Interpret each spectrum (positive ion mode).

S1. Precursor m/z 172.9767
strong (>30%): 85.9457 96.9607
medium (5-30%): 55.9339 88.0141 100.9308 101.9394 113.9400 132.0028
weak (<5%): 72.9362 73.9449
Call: Reads as inorganic or metal-containing ion. (p = 0.80). It comes off at 397 s.

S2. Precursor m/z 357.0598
strong (>30%): 203.0340 [C11H7O4+ (loss of C7H6O4)] 271.0233
medium (5-30%): 43.0174 [C2H3O+] 129.0335 [C9H5O+] 157.0263 175.0391 [C10H7O3+ (loss of C8H6O5)] 185.0583 245.0490 251.0314 269.0417
Call: Ion formula probably C18H13O8+. (p = 0.81). It comes off at 395 s.

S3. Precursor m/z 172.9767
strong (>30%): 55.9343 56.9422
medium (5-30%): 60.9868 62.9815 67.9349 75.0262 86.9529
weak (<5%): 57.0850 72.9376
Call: Reads as inorganic or metal-containing ion. (p = 0.80). It comes off at 397 s.

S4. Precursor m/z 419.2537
strong (>30%): 43.0176 [C2H3O+] 67.0537 [C5H7+] 71.0490 [C4H7O+] 95.0478 121.0262 123.0422 124.0023 165.0667 166.0497 [C8H8NO3+] 185.0946
Call: Composition C23H35N2O5+; not identified further. This scan alone may not settle the call. (p = 0.91). It comes off at 386 s.

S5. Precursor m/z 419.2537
strong (>30%): 57.0689 [C4H9+] 70.0645 [C4H8N+] 109.0644 [C7H9O+] 109.0995 139.0845 140.0712 [C7H10NO2+] 155.0808 [C7H11N2O2+] 165.0643 166.0486 229.1315
Call: Ion formula probably C23H35N2O5+. (p = 0.60). It comes off at 388 s.

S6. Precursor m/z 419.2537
strong (>30%): 333.1811 [C18H25N2O4+ (loss of C5H10O)] 383.2345 401.2448 419.2548 [C23H35N2O5+ (precursor)]
medium (5-30%): 107.0829 139.0863 [C7H11N2O+] 165.0639 183.0756 [C8H11N2O3+] 245.1541 [C16H21O2+ (loss of C7H14N2O3)] 293.1477
Call: Ion formula probably C23H35N2O5+. (p = 0.82). It comes off at 387 s.

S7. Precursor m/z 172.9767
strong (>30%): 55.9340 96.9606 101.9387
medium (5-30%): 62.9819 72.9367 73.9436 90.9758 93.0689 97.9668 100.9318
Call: Reads as inorganic or metal-containing ion. (p = 0.80). It comes off at 394 s.

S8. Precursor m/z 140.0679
strong (>30%): 56.9640 80.9731 96.0781 [C4H11NNa+ (loss of CO2)]
medium (5-30%): 52.9995 [CH2NaO+ (loss of C4H9NO)] 81.0546 95.0339 95.9733 140.0672 [C5H11NNaO2+ (precursor)]
weak (<5%): 95.9941
Call: Likely formula C5H11NO2 ([M+Na]+, ion C5H11NNaO2+). This scan alone may not settle the call. (p = 0.71). It comes off at 386 s.
Chance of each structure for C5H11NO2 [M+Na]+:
  Amyl nitrite, CC(C)CCON=O 0.24
  VALINE, CC(C)C(N)C(=O)O 0.04
  Isovaline, CCC(C)(N)C(=O)O 0.03
  not listed 0.69

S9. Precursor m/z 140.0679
strong (>30%): 96.0778 [C4H11NNa+ (loss of CO2)] 140.0676 [C5H11NNaO2+ (precursor)]
medium (5-30%): 52.9997 [CH2NaO+ (loss of C4H9NO)]
Call: Likely formula C5H11NO2 ([M+Na]+, ion C5H11NNaO2+). (p = 0.78). It comes off at 400 s.
Chance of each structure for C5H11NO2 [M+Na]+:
  Amyl nitrite, CC(C)CCON=O 0.15
  not listed 0.85

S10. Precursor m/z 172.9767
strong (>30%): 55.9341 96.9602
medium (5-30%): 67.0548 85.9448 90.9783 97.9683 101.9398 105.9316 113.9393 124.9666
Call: Reads as inorganic or metal-containing ion. (p = 0.80). It comes off at 389 s.

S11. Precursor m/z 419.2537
strong (>30%): 333.1818 383.2336 [C23H31N2O3+ (loss of 2 H2O)] 401.2422 [C23H33N2O4+ (loss of H2O)] 419.2529 [C23H35N2O5+ (precursor)]
medium (5-30%): 69.0678 83.0484 [C5H7O+] 139.0850 149.0961 [C10H13O+] 282.9335 293.1493 [C15H21N2O4+ (loss of C8H14O)]
Call: Ion formula probably C23H35N2O5+. (p = 0.61). It comes off at 388 s.

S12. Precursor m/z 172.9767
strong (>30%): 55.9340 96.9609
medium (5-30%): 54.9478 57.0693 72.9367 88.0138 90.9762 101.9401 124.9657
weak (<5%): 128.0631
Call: Reads as inorganic or metal-containing ion. (p = 0.80). It comes off at 397 s.

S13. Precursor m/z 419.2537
strong (>30%): 70.0645 [C4H8N+] 83.0488 [C5H7O+] 131.0489 [C9H7O+] 131.0868 135.0815 136.0396 [C7H6NO2+] 165.0646 [C8H9N2O2+] 166.0499 [C8H8NO3+] 210.1270 [C15H16N+] 333.1799 [C18H25N2O4+ (loss of C5H10O)]
Call: Ion formula probably C23H35N2O5+. (p = 0.61). It comes off at 387 s.

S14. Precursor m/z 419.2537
strong (>30%): 117.0693 [C9H9+] 139.0864 [C7H11N2O+] 140.0689 165.0641 166.0506 [C8H8NO3+] 183.0753 [C8H11N2O3+] 366.1692
medium (5-30%): 227.1451 297.1596 366.2047 [C23H28NO3+ (loss of 2 H2O + NH3)]
Call: Ion formula probably C23H35N2O5+. (p = 0.61). It comes off at 388 s.

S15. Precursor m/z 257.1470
strong (>30%): 67.0533 [C5H7+ (loss of C5H15N2NaO4)] 69.0330 [C4H5O+ (loss of C6H17N2NaO3)] 96.0509 140.0678 [C5H11NNaO2+ (loss of C5H11NO2)] 155.0267
medium (5-30%): 67.0691 96.0779 [C4H11NNa+ (loss of C6H11NO4)] 122.9684 155.0402 160.0684
Call: Ion formula probably C10H22N2NaO4+. (p = 0.51). It comes off at 392 s.

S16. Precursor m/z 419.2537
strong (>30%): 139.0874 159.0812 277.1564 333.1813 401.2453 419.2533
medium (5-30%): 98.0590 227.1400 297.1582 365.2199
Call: Ion formula probably C23H35N2O5+. This scan alone may not settle the call. It comes off at 390 s.

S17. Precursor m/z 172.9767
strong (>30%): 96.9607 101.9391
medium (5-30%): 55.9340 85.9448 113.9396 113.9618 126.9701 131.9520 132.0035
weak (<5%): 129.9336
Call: Reads as inorganic or metal-containing ion. (p = 0.80). It comes off at 389 s.

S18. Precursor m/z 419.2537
strong (>30%): 45.0325 [C2H5O+] 57.0697 [C4H9+] 70.0650 [C4H8N+] 83.0487 [C5H7O+] 95.0486 [C6H7O+] 139.0870 [C7H11N2O+] 164.0703 [C9H10NO2+] 165.0672 166.0501 [C8H8NO3+] 185.0951 [C13H13O+]
Call: Composition C23H35N2O5+; not identified further. This scan alone may not settle the call. (p = 0.91). It comes off at 386 s.

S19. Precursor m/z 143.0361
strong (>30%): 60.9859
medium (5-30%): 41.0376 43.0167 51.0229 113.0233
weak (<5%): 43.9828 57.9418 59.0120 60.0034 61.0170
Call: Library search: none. Formula: undetermined. By mass alone: 51.0229 C4H3+. It comes off at 393 s.

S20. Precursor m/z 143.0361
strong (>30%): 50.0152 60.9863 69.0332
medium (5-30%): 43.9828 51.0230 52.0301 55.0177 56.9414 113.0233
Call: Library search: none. Formula: undetermined. By mass alone: 51.0230 C4H3+. It comes off at 389 s.

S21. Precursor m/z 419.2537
strong (>30%): 43.0173 [C2H3O+] 57.0694 [C4H9+] 83.0478 91.0546 [C7H7+] 136.0408 166.0501 [C8H8NO3+] 167.0557 313.1545 315.1691 [C18H23N2O3+ (loss of C5H12O2)]
medium (5-30%): 171.0770 [C7H11N2O3+]
Call: Composition C23H35N2O5+; not identified further. This scan alone may not settle the call. (p = 0.91). It comes off at 390 s.

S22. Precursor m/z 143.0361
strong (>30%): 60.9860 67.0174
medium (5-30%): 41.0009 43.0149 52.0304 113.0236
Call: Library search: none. Formula: undetermined. By mass alone: 113.0236 C5H5O3+. It comes off at 395 s.

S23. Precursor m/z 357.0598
strong (>30%): 299.0173 315.0496 [C16H11O7+ (loss of C2H2O)] 357.0600 [C18H13O8+ (precursor)]
medium (5-30%): 203.0346 273.0394 [C14H9O6+ (loss of C4H4O2)] 287.0605 339.0521
weak (<5%): 315.3541 355.0953 355.1857
Call: Ion formula probably C18H13O8+. This scan alone may not settle the call. (p = 0.88). It comes off at 398 s.

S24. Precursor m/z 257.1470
strong (>30%): 96.0778 [C4H11NNa+ (loss of C6H11NO4)] 140.0677 [C5H11NNaO2+ (loss of C5H11NO2)] 197.1085
medium (5-30%): 72.0422 80.9950 [C2H2NaO2+ (loss of C8H20N2O2)] 81.0545 128.0632 140.0916
weak (<5%): 140.1124
Call: Ion formula probably C10H22N2NaO4+. (p = 0.86). It comes off at 394 s.

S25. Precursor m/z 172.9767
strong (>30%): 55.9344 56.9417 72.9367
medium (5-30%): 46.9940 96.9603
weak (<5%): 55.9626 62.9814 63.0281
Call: Reads as inorganic or metal-containing ion. (p = 0.80). It comes off at 392 s.

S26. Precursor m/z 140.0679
strong (>30%): 42.0335 [C2H4N+ (loss of C3H7NaO2)] 96.0778 [C4H11NNa+ (loss of CO2)]
medium (5-30%): 52.9990 [CH2NaO+ (loss of C4H9NO)] 108.0799 122.0970
weak (<5%): 98.9819 122.1199
Call: Likely formula C5H11NO2 ([M+Na]+, ion C5H11NNaO2+). (p = 0.85). It comes off at 400 s.
Chance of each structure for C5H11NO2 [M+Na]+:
  VALINE, CC(C)C(N)C(=O)O 0.11
  Amyl nitrite, CC(C)CCON=O 0.04
  not listed 0.85

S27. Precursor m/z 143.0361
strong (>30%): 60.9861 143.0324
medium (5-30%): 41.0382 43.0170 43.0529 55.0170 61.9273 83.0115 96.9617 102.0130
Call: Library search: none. Formula: undetermined. By mass alone: 41.0382 C3H5+. It comes off at 389 s.

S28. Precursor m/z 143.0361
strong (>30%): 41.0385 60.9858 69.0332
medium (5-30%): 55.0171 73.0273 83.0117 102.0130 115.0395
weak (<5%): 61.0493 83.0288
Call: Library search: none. Formula: undetermined. By mass alone: 41.0385 C3H5+. It comes off at 384 s.

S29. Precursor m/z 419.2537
strong (>30%): 43.0175 [C2H3O+] 57.0691 [C4H9+] 67.0529 70.0646 [C4H8N+] 77.0384 [C6H5+] 79.0537 [C6H7+] 81.0690 [C6H9+] 91.0562 97.0759 [C5H9N2+] 123.0432 [C7H7O2+]
Call: Composition C23H35N2O5+; not identified further. This scan alone may not settle the call. (p = 0.91). It comes off at 387 s.

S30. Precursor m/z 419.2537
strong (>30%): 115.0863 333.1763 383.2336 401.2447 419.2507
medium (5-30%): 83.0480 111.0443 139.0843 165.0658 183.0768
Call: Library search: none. Formula: undetermined. By mass alone: 115.0863 C5H11N2O+, 111.0443 C6H7O2+. It comes off at 386 s.

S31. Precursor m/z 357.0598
strong (>30%): 187.0385 [C11H7O3+ (loss of C7H6O5)] 203.0343 [C11H7O4+ (loss of C7H6O4)] 269.0430 [C15H9O5+ (loss of C3H4O3)] 297.0364
medium (5-30%): 168.0556 177.0555 223.0376 241.0445 251.0329 271.0199
Call: Ion formula probably C18H13O8+. (p = 0.89). It comes off at 398 s.

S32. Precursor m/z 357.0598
strong (>30%): 299.0176 315.0494 [C16H11O7+ (loss of C2H2O)]
medium (5-30%): 109.0987 203.0319 237.1965 287.0565 297.0371
weak (<5%): 273.0352 298.0421 339.0508
Call: Ion formula probably C18H13O8+. This scan alone may not settle the call. (p = 0.88). It comes off at 396 s.

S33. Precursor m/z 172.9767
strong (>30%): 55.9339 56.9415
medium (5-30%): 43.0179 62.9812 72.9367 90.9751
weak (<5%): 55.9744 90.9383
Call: Reads as inorganic or metal-containing ion. (p = 0.80). It comes off at 399 s.

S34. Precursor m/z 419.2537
strong (>30%): 41.0380 [C3H5+] 70.0649 [C4H8N+] 95.0488 [C6H7O+] 123.0449 133.0607 [C4H9N2O3+] 173.0560 [C6H9N2O4+] 177.1017 [C10H13N2O+] 214.0874
medium (5-30%): 122.0620 135.0789
Call: Composition C23H35N2O5+; not identified further. This scan alone may not settle the call. (p = 0.91). It comes off at 391 s.

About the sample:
Organism or sample type: Aspergillus section Flavi
Instrument: Agilent Quadrupole Time-of-Flight LC/MS
Study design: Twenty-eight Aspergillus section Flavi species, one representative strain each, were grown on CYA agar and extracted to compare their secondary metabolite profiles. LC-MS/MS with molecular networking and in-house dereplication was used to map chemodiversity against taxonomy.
Sample metadata: material: agar culture plugs; time: 7 days; extract: isopropanol:ethyl acetate (1:3) with 1% formic acid; medium: Czapek yeast agar (CYA)
Study: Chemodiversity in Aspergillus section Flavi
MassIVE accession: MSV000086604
